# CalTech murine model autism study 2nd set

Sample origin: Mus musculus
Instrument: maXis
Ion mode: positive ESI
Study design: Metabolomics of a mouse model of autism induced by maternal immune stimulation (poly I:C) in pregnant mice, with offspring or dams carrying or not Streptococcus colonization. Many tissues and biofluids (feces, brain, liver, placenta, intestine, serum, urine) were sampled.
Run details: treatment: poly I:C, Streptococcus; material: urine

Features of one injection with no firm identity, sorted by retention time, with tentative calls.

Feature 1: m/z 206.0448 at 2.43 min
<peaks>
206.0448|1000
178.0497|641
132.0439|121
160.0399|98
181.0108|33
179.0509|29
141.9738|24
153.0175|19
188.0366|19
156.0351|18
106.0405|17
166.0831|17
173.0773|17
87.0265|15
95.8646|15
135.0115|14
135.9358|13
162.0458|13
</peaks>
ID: C10H8NO4+; most likely C10H7NO4 as [M+H]+. No structure assigned. A better scan would help confirm this. Confidence 0.93.
Annotated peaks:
206.0448: precursor
178.0497: C9H8NO3+ (loss of CO)
160.0399: C9H6NO2+ (loss of CH2O2)
132.0439: C8H6NO+ (loss of C2H2O3)
Ranked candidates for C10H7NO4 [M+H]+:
47% xanthurenic acid, O=C(O)c1cc(O)c2cccc(O)c2n1
4% 6-hydroxykynurenic acid, O=C(O)c1cc(=O)c2cc(O)ccc2[nH]1
49% not listed

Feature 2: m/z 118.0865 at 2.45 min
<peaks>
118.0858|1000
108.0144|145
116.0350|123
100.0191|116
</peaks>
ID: Ion formula probably C5H12NO2+.

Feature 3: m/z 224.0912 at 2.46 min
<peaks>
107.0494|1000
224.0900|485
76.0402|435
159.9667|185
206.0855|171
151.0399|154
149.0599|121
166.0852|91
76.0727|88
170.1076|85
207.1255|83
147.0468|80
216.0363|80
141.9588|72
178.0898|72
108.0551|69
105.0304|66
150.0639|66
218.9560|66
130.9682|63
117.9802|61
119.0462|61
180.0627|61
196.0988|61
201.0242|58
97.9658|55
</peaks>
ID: C11H14NO4+; most likely C11H13NO4 as [M+H]+. No structure assigned. Confidence 0.80.
Annotated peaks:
224.0900: precursor
151.0399: C8H7O3+ (loss of C3H7NO)
149.0599: C9H9O2+ (loss of C2H5NO2)
107.0494: C7H7O+
76.0402: C2H6NO2+
Ranked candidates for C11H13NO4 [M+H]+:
20% 2-[3-(4-hydroxyphenyl)propanoylamino]acetic acid, O=C(O)CNC(=O)CCc1ccc(O)cc1
5% 2-[3-(3-hydroxyphenyl)propanoylamino]acetic acid, O=C(O)CNC(=O)CCc1cccc(O)c1
75% not listed

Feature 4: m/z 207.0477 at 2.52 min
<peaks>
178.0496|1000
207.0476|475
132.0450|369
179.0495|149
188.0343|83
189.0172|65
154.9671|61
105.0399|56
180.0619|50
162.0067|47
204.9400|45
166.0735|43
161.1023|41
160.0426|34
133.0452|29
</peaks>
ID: C10H8NO4+; most likely C10H7NO4 as [M+H]+. No structure assigned. What was isolated is the M+1 isotope of that ion. Confidence 0.81.

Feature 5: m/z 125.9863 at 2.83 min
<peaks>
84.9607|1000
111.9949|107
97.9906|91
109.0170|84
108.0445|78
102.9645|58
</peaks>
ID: Likely calcium adduct ion: CaC3H4NO2+. Confidence 0.85.

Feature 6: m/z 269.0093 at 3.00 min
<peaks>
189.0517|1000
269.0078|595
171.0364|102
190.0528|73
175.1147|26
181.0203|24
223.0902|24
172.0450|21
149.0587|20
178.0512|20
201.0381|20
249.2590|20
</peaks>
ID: Likely 3-(3-Hydroxyphenyl)propionic acid sulfate, O=C(O)CCc1cccc(OS(=O)(=O)O)c1 (C9H10O6S, [M+Na]+). Another ion of the same compound would help confirm this. Confidence 0.70.
Annotated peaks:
269.0078: precursor
189.0517: C9H10NaO3+ (loss of SO3)

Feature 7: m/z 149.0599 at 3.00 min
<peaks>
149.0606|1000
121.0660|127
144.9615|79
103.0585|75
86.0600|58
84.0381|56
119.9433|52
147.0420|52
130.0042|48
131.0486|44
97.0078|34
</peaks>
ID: C9H9O2+; most likely C9H8O2 as [M+H]+. No structure assigned.

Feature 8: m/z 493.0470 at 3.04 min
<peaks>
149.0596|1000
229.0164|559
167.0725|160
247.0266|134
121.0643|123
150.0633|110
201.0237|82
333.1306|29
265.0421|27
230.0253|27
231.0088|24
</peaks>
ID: Ion formula probably C18H21O12S2+. Confidence 0.81.
Annotated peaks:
229.0164: C9H9O5S+
149.0596: C9H9O2+
121.0643: C8H9O+

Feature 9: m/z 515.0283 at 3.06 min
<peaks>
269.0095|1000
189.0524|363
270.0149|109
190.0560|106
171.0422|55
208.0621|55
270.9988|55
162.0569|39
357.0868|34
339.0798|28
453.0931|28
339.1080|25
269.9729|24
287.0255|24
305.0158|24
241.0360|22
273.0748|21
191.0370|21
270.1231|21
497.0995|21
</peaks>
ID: Ion formula probably C18H20NaO12S2+. Another ion of the same compound would help confirm this. Confidence 0.79.
Annotated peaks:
189.0524: C9H10NaO3+
171.0422: C9H8NaO2+

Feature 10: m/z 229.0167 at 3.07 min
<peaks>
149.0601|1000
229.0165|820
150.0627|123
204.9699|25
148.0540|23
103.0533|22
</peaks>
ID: [M+H-H2O]+ of C9H10O6S; a weak lead is 3-(3-Hydroxyphenyl)propionic acid sulfate, O=C(O)CCc1cccc(OS(=O)(=O)O)c1 or something close to it. Another ion of the same compound would help confirm this. Confidence 0.53.
Annotated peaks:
229.0165: precursor
149.0601: C9H9O2+ (loss of SO3)

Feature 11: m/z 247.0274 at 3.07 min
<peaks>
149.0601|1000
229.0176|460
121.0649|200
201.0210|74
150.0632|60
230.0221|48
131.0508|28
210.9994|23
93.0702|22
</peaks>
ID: Likely 3-(3-Hydroxyphenyl)propionic acid sulfate, O=C(O)CCc1cccc(OS(=O)(=O)O)c1 (C9H10O6S, [M+H]+). Confidence 0.74.
Annotated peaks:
229.0176: C9H9O5S+ (loss of H2O)
201.0210: C8H9O4S+ (loss of CH2O2)
149.0601: C9H9O2+ (piece *c1cccc(CCC(=O)O)c1)
121.0649: C8H9O+
Ranked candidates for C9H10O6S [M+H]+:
74% 3-(3-Hydroxyphenyl)propionic acid sulfate, O=C(O)CCc1cccc(OS(=O)(=O)O)c1
26% not listed

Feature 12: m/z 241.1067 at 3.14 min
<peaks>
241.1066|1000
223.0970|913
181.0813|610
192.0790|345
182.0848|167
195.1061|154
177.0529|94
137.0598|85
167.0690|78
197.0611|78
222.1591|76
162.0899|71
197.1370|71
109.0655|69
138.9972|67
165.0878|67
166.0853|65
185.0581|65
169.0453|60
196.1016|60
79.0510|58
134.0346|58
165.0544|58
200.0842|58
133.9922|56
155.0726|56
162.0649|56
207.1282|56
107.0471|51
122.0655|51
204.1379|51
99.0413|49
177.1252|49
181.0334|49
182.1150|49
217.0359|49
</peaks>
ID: C12H17O5+; most likely C12H16O5 as [M+H]+. No structure assigned. Confidence 0.71.
Annotated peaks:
241.1066: precursor
223.0970: C12H15O4+ (loss of H2O)
192.0790: C11H12O3+•
165.0544: C9H9O3+ (loss of C3H8O2)
137.0598: C8H9O2+
109.0655: C7H9O+

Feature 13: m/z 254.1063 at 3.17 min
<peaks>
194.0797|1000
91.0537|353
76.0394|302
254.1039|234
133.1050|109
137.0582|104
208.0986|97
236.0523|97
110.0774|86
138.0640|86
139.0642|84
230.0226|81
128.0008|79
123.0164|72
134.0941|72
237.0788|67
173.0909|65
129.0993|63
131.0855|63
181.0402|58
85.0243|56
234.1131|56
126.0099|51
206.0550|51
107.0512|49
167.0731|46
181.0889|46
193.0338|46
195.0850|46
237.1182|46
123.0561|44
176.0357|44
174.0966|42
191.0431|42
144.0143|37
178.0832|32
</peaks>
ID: No confident formula. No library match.

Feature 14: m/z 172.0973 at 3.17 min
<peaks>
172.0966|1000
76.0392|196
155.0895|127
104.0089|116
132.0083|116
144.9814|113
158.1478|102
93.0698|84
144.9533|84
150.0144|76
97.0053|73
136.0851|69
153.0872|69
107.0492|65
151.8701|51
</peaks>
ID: Ion formula probably C8H14NO3+.

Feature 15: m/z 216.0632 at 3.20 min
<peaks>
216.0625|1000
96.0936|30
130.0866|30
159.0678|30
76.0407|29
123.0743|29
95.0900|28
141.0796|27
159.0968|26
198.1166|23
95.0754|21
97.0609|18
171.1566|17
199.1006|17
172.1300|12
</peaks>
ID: Composition C10H11NNaO3+; not identified further. Another ion of the same compound would help confirm this.

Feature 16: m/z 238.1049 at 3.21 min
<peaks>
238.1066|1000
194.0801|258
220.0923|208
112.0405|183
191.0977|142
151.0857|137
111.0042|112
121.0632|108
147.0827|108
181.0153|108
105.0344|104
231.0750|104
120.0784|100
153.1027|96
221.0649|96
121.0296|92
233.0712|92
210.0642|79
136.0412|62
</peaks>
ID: Formula candidates: C7H16N3O6+ (48% of fragment height). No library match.
